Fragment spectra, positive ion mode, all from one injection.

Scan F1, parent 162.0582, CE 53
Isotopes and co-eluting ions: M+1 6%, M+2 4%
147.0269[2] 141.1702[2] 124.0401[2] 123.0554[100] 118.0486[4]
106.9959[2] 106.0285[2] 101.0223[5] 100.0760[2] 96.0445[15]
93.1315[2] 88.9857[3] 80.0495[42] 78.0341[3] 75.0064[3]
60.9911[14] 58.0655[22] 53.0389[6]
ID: Best ion formula, uncertain: C6H12NO2S+. Some main peaks are unassigned, so the spectrum may be mixed. tR 3.2 min.

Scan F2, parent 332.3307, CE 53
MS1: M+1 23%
332.3313[55][C23H42N+ precursor] 240.2687[9][C16H34N+ (C7H8 lost)] 91.0543[100][C7H7+] 65.0388[14][C5H5+] 58.0655[28][C3H8N+]
ID: Likely Benzyl-dimethyl-tetradecylammonium, CCCCCCCCCCCCCC[N+](C)(C)Cc1ccccc1 or a close isomer (C23H42N, [M]+). Likely class: Benzene and substituted derivatives. (p = 0.84). tR 3.2 min.
Candidates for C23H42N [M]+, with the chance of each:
  0.48 Benzyl-dimethyl-tetradecylammonium, CCCCCCCCCCCCCC[N+](C)(C)Cc1ccccc1
  0.52 something else

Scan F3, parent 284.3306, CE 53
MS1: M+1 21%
187.2296[8] 92.0018[35] 61.0844[16] 60.0811[100][C3H10N+] 58.0653[15][C3H8N+]
57.0701[18][C4H9+]
ID: Likely cetrimonium, CCCCCCCCCCCCCCCC[N+](C)(C)C or a close isomer (C19H42N, [M]+). Likely class: Organonitrogen compounds. (p = 0.86). tR 3.3 min.
Candidates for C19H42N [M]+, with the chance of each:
  0.86 cetrimonium, CCCCCCCCCCCCCCCC[N+](C)(C)C
  0.14 something else

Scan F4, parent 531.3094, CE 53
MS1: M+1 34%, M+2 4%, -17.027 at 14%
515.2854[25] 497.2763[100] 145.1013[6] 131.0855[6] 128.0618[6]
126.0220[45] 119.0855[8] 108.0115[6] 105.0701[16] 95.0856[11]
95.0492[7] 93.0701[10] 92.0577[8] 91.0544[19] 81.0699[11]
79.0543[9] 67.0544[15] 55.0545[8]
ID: Best ion formula, uncertain: C26H47N2O7S+. Another ion of the same compound would help confirm this. tR 3.4 min.

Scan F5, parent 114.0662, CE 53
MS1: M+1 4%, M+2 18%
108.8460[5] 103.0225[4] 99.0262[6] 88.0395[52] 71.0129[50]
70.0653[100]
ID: Likely formula C4H7N3O ([M+H]+, ion C4H8N3O+). tR 3.4 min.

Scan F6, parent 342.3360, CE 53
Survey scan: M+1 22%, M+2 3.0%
342.3365[100][C21H44NO2+ precursor] 283.2950[3] 283.2631[79][C18H35O2+ (C3H9N lost)] 109.1013[2] 97.1008[2]
95.0855[5][C7H11+] 92.0034[2] 85.1013[6][C6H13+] 83.0856[5][C6H11+] 81.0698[5][C6H9+]
73.0285[4][C3H5O2+] 71.0857[10][C5H11+] 70.0652[2] 69.0699[4][C5H9+] 67.0543[5][C5H7+]
57.0702[26][C4H9+] 55.0545[6][C4H7+] 53.0026[3][C3HO+]
ID: Likely hexadecanoylcholine, CCCCCCCCCCCCCCCC(=O)OCC[N+](C)(C)C or a close isomer (C21H44NO2, [M]+). (p = 0.70). tR 3.4 min.
Candidates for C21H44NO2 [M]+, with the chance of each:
  0.70 hexadecanoylcholine, CCCCCCCCCCCCCCCC(=O)OCC[N+](C)(C)C
  0.30 something else

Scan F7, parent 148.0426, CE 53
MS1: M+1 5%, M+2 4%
132.0196[23] 108.0810[4] 106.0041[12] 105.0004[4][C3H5O2S+ (C2H5N lost)] 103.0409[29]
102.0370[9][C4H8NS+ (CH2O2 lost)] 100.0217[4][C4H6NS+ (CH4O2 lost)] 92.0030[6] 87.9937[21] 86.9899[13][C3H3OS+ (C2H7NO lost)]
86.0141[54] 85.0107[15][C4H5S+ (CH5NO2 lost)] 77.0247[5] 76.0215[14][C2H6NS+ (C3H4O2 lost)] 59.9986[63]
59.9947[17] 58.9954[100][C2H3S+ (C3H7NO2 lost)] 57.9873[8]
ID: Likely formula C5H9NO2S ([M+H]+, ion C5H10NO2S+). (p = 0.72). tR 3.6 min.
Candidates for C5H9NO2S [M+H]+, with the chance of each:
  0.13 S-Vinylcysteine, C=CSCC(N)C(=O)O
  0.06 2-methyl-1,3-thiazolidine-4-carboxylic acid, CC1NC(C(=O)O)CS1
  0.81 something else

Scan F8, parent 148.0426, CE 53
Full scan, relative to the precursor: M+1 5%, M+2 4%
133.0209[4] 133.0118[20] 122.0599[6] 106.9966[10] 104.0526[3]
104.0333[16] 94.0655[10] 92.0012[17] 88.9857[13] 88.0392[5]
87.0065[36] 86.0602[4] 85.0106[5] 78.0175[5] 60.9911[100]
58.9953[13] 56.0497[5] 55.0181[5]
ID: The ion is C5H10NO2S+. This scan alone may not settle the call. Some main peaks are unassigned, so the spectrum may be mixed. tR 3.6 min.

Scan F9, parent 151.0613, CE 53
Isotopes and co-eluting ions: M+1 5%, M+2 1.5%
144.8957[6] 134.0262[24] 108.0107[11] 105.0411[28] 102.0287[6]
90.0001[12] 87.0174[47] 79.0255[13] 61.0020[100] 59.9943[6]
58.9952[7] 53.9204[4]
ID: The ion is C6H7N4O+. This scan alone may not settle the call. Some main peaks are unassigned, so the spectrum may be mixed. tR 3.6 min.

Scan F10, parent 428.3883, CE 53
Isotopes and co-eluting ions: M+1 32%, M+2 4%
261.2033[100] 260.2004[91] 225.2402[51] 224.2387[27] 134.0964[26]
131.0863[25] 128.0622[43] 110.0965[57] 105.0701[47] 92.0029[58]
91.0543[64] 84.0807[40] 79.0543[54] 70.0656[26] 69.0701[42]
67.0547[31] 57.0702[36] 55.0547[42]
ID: Small ions: 134.0964 C9H12N+, 110.0965 C7H12N+, 105.0701 C8H9+, 91.0543 C7H7+, 84.0807 C5H10N+, 79.0543 C6H7+, 70.0656 C4H8N+, 69.0701 C5H9+, 67.0547 C5H7+, 57.0702 C4H9+, 55.0547 C4H7+. Possible markers: 91.0543 (benzyl or tropylium), 84.0807 (lysine or pipecolate immonium), 70.0656 (proline immonium). Formula: undetermined. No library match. tR 3.7 min.

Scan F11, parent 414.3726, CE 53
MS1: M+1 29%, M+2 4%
261.2044[100] 260.2005[33][C17H26NO+] 237.2389[33] 211.2248[57] 110.0964[64][C7H12N+]
106.0736[38] 105.0700[82][C8H9+] 96.0808[49][C6H10N+] 95.0494[35][C6H7O+] 93.0699[53][C7H9+]
92.0033[73] 91.0544[73][C7H7+] 84.0808[95][C5H10N+] 83.0856[44][C6H11+] 81.0700[32][C6H9+]
70.0652[73][C4H8N+] 69.0701[52][C5H9+] 55.0545[64][C4H7+]
ID: Best ion formula, uncertain: C28H48NO+. This scan alone may not settle the call. (p = 0.79). tR 3.7 min.

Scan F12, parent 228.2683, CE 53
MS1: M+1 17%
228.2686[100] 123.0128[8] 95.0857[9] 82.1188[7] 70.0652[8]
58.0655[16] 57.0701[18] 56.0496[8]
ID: The ion is C15H34N+. tR 3.7 min.

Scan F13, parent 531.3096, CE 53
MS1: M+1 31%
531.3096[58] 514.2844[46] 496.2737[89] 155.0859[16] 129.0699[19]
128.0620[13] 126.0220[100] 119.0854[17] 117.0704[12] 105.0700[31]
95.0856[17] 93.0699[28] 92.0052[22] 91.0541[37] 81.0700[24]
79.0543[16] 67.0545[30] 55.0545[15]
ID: Precursor loses NH3 to 514.2844, H2O + NH3 to 496.2737. Candidate ion formulas, none certain: C26H47N2O7S+ (92% of fragment height). Top candidate: [M+NH4]+ of C26H43NO7S. If C26H47N2O7S+: main product ions: 514.2844 C26H44NO7S+, 496.2737 C26H42NO6S+, 155.0859 C12H11+, 129.0699 C10H9+, 126.0220 C2H8NO3S+, 119.0854 C9H11+, 117.0704 C9H9+, 105.0700 C8H9+, 95.0856 C7H11+, 93.0699 C7H9+, 91.0541 C7H7+, 81.0700 C6H9+, 79.0543 C6H7+, 67.0545 C5H7+, 55.0545 C4H7+. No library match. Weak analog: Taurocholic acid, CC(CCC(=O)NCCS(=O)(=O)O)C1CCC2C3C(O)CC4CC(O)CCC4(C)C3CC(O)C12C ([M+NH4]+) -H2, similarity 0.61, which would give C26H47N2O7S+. tR 3.9 min.

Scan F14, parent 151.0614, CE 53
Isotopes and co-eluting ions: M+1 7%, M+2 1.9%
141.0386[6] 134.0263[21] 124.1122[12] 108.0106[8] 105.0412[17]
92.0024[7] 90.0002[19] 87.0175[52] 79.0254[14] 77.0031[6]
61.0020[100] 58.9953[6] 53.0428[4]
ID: The ion is C6H7N4O+. This scan alone may not settle the call. Some main peaks are unassigned, so the spectrum may be mixed. tR 4.0 min.

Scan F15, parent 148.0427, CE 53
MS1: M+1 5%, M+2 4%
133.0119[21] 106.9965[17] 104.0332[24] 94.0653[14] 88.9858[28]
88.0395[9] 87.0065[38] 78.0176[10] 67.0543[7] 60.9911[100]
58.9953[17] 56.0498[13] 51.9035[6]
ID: Best ion formula, uncertain: C5H10NO2S+. This scan alone may not settle the call. Some main peaks are unassigned, so the spectrum may be mixed. tR 4.0 min.

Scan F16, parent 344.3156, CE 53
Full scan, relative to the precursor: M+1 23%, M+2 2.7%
307.2705[7] 301.2933[26] 283.2842[9] 235.8355[7] 200.0076[7]
176.1386[8] 100.0784[7] 92.0024[13] 88.0756[18][C4H10NO+] 67.0543[7][C5H7+]
61.0478[12] 60.0447[100][C2H6NO+] 56.0497[15][C3H6N+] 55.0547[11][C4H7+]
ID: Likely formula C20H41NO3 ([M+H]+, ion C20H42NO3+). (p = 0.96). tR 4.0 min.

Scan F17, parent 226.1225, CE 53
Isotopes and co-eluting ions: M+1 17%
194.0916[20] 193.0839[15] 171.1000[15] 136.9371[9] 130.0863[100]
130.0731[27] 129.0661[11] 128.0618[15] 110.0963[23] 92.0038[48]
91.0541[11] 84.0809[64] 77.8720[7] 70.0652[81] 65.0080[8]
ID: The ion is C15H16NO+. This scan alone may not settle the call. Some main peaks are unassigned, so the spectrum may be mixed. tR 4.0 min.

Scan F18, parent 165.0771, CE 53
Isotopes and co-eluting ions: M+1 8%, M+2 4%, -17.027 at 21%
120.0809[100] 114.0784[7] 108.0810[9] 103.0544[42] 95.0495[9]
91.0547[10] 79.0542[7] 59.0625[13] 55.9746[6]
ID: The ion is C7H9N4O+. This scan alone may not settle the call. Some main peaks are unassigned, so the spectrum may be mixed. tR 4.1 min.

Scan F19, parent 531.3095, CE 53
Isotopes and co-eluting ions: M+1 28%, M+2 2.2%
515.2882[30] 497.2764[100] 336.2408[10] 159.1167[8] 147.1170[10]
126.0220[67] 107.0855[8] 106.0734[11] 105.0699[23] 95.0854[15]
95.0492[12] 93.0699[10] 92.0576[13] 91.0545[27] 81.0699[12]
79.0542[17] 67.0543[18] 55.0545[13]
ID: Small ions: 159.1167 C12H15+, 147.1170 C11H15+, 107.0855 C8H11+, 105.0699 C8H9+, 95.0854 C7H11+, 95.0492 C6H7O+, 93.0699 C7H9+, 91.0545 C7H7+, 81.0699 C6H9+, 79.0542 C6H7+, 67.0543 C5H7+, 55.0545 C4H7+. Possible markers: 91.0545 (benzyl or tropylium). Formula: undetermined. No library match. tR 4.1 min.

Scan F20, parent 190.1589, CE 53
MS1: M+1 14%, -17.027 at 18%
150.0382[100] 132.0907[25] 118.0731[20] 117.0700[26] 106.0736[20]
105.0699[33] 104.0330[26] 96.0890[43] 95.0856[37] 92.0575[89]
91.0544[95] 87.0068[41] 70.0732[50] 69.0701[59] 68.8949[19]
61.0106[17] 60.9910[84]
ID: The ion is C13H20N+. This scan alone may not settle the call. Some main peaks are unassigned, so the spectrum may be mixed. tR 4.1 min.

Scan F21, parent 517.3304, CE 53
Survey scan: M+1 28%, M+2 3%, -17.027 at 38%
502.3059[100] 484.2948[44] 466.2863[35][C25H42N2O4S+•] 147.1173[11][C11H15+] 133.1011[16][C10H13+]
128.0180[23] 126.0222[29][C2H8NO3S+] 121.1013[10][C9H13+] 119.0856[15][C9H11+] 107.0857[14][C8H11+]
105.0699[30][C8H9+] 95.0857[18][C7H11+] 93.0700[23][C7H9+] 91.0543[49][C7H7+] 81.0700[26][C6H9+]
79.0543[24][C6H7+] 67.0544[27][C5H7+] 55.0546[17][C4H7+]
ID: Best ion formula, uncertain: C26H49N2O6S+. (p = 0.88). tR 4.1 min.

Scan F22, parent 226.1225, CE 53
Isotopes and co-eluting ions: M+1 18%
130.0865[90] 110.0965[22][C7H12N+] 92.0046[12] 84.0809[94][C5H10N+] 70.0652[100][C4H8N+]
68.0496[10][C4H6N+] 58.0654[6][C3H8N+] 50.9668[6]
ID: Likely formula C15H15NO ([M+H]+, ion C15H16NO+). This scan alone may not settle the call. (p = 0.79). tR 4.1 min.

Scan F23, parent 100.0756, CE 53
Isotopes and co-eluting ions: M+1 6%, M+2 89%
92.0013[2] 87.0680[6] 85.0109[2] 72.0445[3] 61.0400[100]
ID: The ion is C5H10NO+. Some main peaks are unassigned, so the spectrum may be mixed. tR 4.1 min.

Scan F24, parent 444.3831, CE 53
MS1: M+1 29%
428.3888[100] 280.2639[30][C18H34NO+] 264.2690[52][C18H34N+] 260.2003[72][C17H26NO+] 148.1122[33][C10H14N+]
134.0968[45][C9H12N+] 131.0855[31][C10H11+] 112.0759[33][C6H10NO+] 107.0857[42][C8H11+] 107.0731[47][C7H9N+•]
105.0699[56][C8H9+] 95.0492[30][C6H7O+] 93.0701[31][C7H9+] 91.0542[96][C7H7+] 80.0496[32][C5H6N+]
79.0543[60][C6H7+] 67.0543[38][C5H7+] 55.0547[40][C4H7+]
ID: Best ion formula, uncertain: C29H50NO2+. This scan alone may not settle the call. (p = 0.86). tR 4.2 min.

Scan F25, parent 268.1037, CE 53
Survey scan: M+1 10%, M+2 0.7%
254.0487[2] 138.0495[6] 137.0663[86] 137.0455[7][C5H5N4O+] 136.0620[100][C5H6N5+]
120.0394[10] 120.0314[3] 119.0355[17][C5H3N4+] 95.0433[2] 94.0400[5][C4H4N3+]
92.0244[4] 92.0016[4] 70.0649[2] 67.0293[2] 57.0338[3]
51.0586[1]
ID: [M+H]+ of C10H13N5O4; best candidate, uncertain: Adenosine, Nc1ncnc2c1ncn2C1OC(CO)C(O)C1O. Likely class: Purine nucleosides. (p = 0.62). tR 4.3 min.
Candidates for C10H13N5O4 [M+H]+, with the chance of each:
  0.62 Adenosine, Nc1ncnc2c1ncn2C1OC(CO)C(O)C1O
  0.09 Nc1ncnc2c1ncn2C(CO)OC(C=O)CO
  0.29 something else

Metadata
Source: Mus musculus
Acquired on: Thermo Q Exactive Orbitrap
Treatment: vehicle (saline)
Material: duodenum intestinal content
Time: 4 h after injection
Sample: sample source: Intestinal content; treatment group: Vehicle
Dataset: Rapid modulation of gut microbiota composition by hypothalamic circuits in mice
